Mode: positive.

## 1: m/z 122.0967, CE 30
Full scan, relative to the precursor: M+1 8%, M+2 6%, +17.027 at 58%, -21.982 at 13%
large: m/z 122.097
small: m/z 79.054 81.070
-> Composition C8H12N+; not identified further. A better scan would help confirm this. Estimated probability 0.98. Observed at 6.6 min.
Annotated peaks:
- m/z 79.054 C6H7+ (C2H5N lost)
- m/z 81.070 C6H9+ (C2H3N lost)
- m/z 122.097 precursor

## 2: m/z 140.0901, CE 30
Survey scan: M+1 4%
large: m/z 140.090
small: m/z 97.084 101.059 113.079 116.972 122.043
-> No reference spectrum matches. Formula: undetermined. Mass differences fit HCN to 113.079, HNCO to 97.084. Observed at 6.6 min.

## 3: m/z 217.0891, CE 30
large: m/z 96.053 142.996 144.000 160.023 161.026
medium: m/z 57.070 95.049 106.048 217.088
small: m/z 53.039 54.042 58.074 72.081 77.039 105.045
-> Probably not a sample metabolite as such: magnesium adduct ion, MgC4H16N3O4Na+. Estimated probability 0.55. Observed at 6.6 min.

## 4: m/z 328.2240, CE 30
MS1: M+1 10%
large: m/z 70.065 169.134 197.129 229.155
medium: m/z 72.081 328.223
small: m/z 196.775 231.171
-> Tentatively Diprotin B, CC(C)CC(NC(=O)C1CCCN1C(=O)C(N)C(C)C)C(=O)O or a related isomer (C16H29N3O4, [M+H]+). Estimated probability 0.52. Observed at 6.6 min.
Candidates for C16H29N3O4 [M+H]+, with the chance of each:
- Diprotin B, CC(C)CC(NC(=O)C1CCCN1C(=O)C(N)C(C)C)C(=O)O, p=30%
- CCC(C)C(NC(=O)C1CCCN1C(=O)C(N)C(C)C)C(=O)O, p=11%
- other, p=59%
Annotated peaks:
- m/z 70.065 C4H8N+
- m/z 72.081 C4H10N+
- m/z 169.134 C9H17N2O+ (C7H13NO3 lost)
- m/z 197.129 C10H17N2O2+ (C6H13NO2 lost)
- m/z 229.155 C11H21N2O3+ (C5H9NO lost)
- m/z 231.171 C11H23N2O3+ (C5H7NO lost)
- m/z 328.223 precursor

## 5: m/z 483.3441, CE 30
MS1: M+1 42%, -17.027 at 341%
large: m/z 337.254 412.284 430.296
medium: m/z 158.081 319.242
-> [M+NH4]+ of C26H43NO6; best candidate, uncertain: glycocholic acid, CC(CCC(=O)NCC(=O)O)C1CCC2C3C(O)CC4CC(O)CCC4(C)C3CC(O)C12C. Observed at 6.6 min.

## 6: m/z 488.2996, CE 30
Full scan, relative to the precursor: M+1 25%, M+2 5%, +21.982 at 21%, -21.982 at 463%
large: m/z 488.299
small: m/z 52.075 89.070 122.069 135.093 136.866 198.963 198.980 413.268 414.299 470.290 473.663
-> [M+Na]+ of C26H43NO6; probably glycocholic acid, CC(CCC(=O)NCC(=O)O)C1CCC2C3C(O)CC4CC(O)CCC4(C)C3CC(O)C12C or a near isomer. A better scan would help confirm this. Estimated probability 0.75. Observed at 6.6 min.
Candidates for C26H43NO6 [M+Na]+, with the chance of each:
- CC(CCC(=O)NCC(=O)O)C1CCC2C3CC(O)C4CC(O)CCC4(C)C3CC(O)C12C, p=22%
- glycocholic acid, CC(CCC(=O)NCC(=O)O)C1CCC2C3C(O)CC4CC(O)CCC4(C)C3CC(O)C12C, p=8%
- CC(CCC(=O)NCC(=O)O)C1CCC2C3(O)CCC4CC(O)CCC4(C)C3CC(O)C12C, p=7%
- glycohyocholic acid, CC(CCC(=O)NCC(=O)O)C1CCC2C3C(O)C(O)C4CC(O)CCC4(C)C3CCC12C, p=6%
- other, p=57%
Annotated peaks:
- m/z 413.268 C24H38NaO4+ (C2H5NO2 lost)
- m/z 414.299 C24H41NNaO3+ (C2H2O3 lost)
- m/z 470.290 C26H41NNaO5+ (H2O lost)
- m/z 488.299 precursor

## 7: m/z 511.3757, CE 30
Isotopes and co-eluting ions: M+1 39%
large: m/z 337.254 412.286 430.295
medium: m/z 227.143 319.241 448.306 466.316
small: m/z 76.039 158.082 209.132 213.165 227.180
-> C28H51N2O6+; most likely C28H47NO6 as [M+NH4]+. No structure assigned. Class: Steroids and steroid derivatives. Estimated probability 0.84. Observed at 6.6 min.
Candidates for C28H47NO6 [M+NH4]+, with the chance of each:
- CCOC(=O)CNC(=O)CCC(C)C1CCC2C3C(O)CC4CC(O)CCC4(C)C3CC(O)C12C, p=30%
- other, p=70%
Annotated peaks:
- m/z 76.039 C2H6NO2+
- m/z 213.165 C16H21+
- m/z 227.143 C16H19O+
- m/z 227.180 C17H23+
- m/z 412.286 C26H38NO3+ (C2H13NO3 lost)
- m/z 430.295 C26H40NO4+ (C2H11NO2 lost)
- m/z 448.306 C26H42NO5+ (C2H9NO lost)
- m/z 466.316 C26H44NO6+ (C2H7N lost)

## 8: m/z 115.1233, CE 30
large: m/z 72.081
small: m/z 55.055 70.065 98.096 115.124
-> C6H15N2+; most likely C6H14N2 as [M+H]+. No structure assigned. Estimated probability 0.74. Observed at 6.6 min.
Candidates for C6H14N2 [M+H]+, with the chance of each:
- 2,4,5-trimethylimidazolidine, CC1NC(C)C(C)N1, p=4%
- 2-methyl-1,3-diazepane, CC1NCCCCN1, p=4%
- N'-ethenylbutane-1,4-diamine, C=CNCCCCN, p=4%
- 2-(aziridin-1-yl)-2-methylpropan-1-amine, CC(C)(CN)N1CC1, p=3%
- other, p=85%
Annotated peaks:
- m/z 55.055 C4H7+ (C2H8N2 lost)
- m/z 70.065 C4H8N+ (C2H7N lost)
- m/z 72.081 C4H10N+ (C2H5N lost)
- m/z 98.096 C6H12N+ (NH3 lost)
- m/z 115.124 precursor

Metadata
Organism or sample type: Homo sapiens
Mass spectrometer: Thermo Q Exactive Plus Orbitrap
Time: time point 17
Material: jejunum lumen supernatant
Method: HILIC, positive mode
Sample: factor: Time point 17
Dataset: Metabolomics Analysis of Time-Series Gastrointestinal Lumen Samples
